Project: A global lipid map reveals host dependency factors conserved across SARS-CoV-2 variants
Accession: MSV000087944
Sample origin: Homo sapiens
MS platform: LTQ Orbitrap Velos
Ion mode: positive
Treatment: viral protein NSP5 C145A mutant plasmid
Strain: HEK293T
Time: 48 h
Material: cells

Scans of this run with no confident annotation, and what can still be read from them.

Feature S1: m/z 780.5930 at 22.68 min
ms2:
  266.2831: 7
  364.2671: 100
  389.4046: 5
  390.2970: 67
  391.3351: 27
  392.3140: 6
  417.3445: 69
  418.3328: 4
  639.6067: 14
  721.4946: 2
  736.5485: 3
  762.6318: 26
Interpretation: Ion formula probably C45H83NO7P+. This scan alone may not settle the call.

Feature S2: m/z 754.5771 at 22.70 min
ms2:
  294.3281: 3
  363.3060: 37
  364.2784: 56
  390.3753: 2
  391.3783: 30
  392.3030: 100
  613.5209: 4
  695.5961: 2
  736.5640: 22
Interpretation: Ion formula probably C43H81NO7P+.

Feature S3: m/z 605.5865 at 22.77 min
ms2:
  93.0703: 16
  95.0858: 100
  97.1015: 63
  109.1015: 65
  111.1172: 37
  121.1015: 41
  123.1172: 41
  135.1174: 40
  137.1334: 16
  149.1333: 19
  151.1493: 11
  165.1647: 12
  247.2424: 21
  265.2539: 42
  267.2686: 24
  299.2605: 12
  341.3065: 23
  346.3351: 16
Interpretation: Reads as inorganic or metal-containing ion. This scan alone may not settle the call.

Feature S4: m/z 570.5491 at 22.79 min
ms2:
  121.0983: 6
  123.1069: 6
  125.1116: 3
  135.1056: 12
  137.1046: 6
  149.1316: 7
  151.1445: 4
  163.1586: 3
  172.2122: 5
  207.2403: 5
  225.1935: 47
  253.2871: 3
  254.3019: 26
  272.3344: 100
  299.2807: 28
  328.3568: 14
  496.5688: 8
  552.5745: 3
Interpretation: Ion formula probably C35H72NO4+. This scan alone may not settle the call. Much of the strong signal is not assigned to this ion.

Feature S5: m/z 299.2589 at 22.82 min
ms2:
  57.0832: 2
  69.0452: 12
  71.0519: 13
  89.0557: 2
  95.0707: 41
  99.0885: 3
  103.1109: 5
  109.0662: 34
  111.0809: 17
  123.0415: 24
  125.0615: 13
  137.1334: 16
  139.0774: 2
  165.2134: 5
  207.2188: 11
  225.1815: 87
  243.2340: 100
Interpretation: Likely formula C18H34O3 ([M+H]+, ion C18H35O3+).

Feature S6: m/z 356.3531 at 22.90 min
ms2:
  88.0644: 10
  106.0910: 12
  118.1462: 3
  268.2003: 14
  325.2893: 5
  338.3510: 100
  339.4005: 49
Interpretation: Ion formula probably C22H46NO2+. Much of the strong signal is not assigned to this ion.

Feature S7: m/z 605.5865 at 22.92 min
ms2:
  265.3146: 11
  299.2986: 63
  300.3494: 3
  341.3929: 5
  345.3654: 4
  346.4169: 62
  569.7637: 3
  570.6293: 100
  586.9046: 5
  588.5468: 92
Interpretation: Reads as inorganic or metal-containing ion. This scan alone may not settle the call.

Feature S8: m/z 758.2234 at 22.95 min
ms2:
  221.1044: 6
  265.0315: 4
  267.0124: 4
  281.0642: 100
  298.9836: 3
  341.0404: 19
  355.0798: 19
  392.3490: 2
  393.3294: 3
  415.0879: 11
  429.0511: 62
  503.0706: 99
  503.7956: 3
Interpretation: Reads as siloxane background ion. This scan alone may not settle the call.

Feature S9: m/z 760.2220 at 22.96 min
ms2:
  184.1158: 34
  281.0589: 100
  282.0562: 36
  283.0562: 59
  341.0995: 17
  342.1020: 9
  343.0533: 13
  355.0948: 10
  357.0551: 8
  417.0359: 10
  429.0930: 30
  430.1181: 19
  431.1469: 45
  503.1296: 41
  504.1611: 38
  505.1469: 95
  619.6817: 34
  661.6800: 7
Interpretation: Reads as siloxane background ion. This scan alone may not settle the call.

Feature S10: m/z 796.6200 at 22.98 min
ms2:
  97.1015: 2
  146.9823: 76  # C2H5NaO4P+
  184.0739: 2
  591.5733: 55  # C39H75O3+
  613.5556: 26  # C39H74NaO3+
  737.5483: 100  # C41H79NaO7P+ (C3H9N lost)
  796.6176: 12  # C44H88NNaO7P+ (precursor)
Interpretation: Ion formula probably C44H88NNaO7P+.

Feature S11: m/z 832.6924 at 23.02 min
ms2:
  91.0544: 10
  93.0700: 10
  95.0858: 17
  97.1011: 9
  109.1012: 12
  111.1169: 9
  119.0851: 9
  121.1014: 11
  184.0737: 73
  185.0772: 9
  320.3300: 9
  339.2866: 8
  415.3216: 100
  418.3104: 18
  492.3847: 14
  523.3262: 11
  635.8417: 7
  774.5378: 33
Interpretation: Low-mass fragments fit 121.1014 C9H13+, 111.1169 C8H15+, 109.1012 C8H13+, 97.1011 C7H13+, 95.0858 C7H11+, 93.0700 C7H9+, 91.0544 C7H7+.

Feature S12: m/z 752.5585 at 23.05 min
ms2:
  95.0859: 10  # C7H11+
  97.0652: 8  # C6H9O+
  97.1016: 8  # C7H13+
  109.1016: 8  # C8H13+
  120.9666: 58
  121.1017: 9  # C9H13+
  135.1174: 8  # C10H15+
  145.9984: 13  # C2H6NNaO3P+
  164.0090: 100  # C2H8NNaO4P+
  184.0741: 13
  279.2695: 42  # C19H35O+
  386.2448: 8  # C18H38NNaO4P+
  417.2391: 8  # C19H39NaO6P+
  469.2708: 30  # C23H43NaO6P+
  589.5579: 33  # C39H73O3+
  611.5399: 24  # C39H72NaO3+
  709.5174: 96  # C39H75NaO7P+ (C2H5N lost)
  752.5595: 13  # C41H80NNaO7P+ (precursor)
Interpretation: Ion formula probably C41H80NNaO7P+. Likely class: Glycerophospholipids. This scan alone may not settle the call.

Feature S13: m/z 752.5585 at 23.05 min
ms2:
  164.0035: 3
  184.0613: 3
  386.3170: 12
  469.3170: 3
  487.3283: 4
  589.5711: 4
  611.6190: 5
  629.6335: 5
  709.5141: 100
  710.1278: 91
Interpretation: Ion formula probably C41H80NNaO7P+. This scan alone may not settle the call.

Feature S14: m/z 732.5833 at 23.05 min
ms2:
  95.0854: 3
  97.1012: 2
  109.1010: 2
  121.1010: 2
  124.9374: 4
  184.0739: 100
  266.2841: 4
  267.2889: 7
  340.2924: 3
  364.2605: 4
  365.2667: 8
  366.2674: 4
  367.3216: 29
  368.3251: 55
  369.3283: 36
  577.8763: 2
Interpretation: Ion formula probably C41H81NO7P+. The selected precursor is its M+2 isotope peak.

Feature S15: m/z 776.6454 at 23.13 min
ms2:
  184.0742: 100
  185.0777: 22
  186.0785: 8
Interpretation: Likely the lipid PC O-36:1 (C44H88NO7P, [M+H]+). The selected precursor is its M+2 isotope peak.
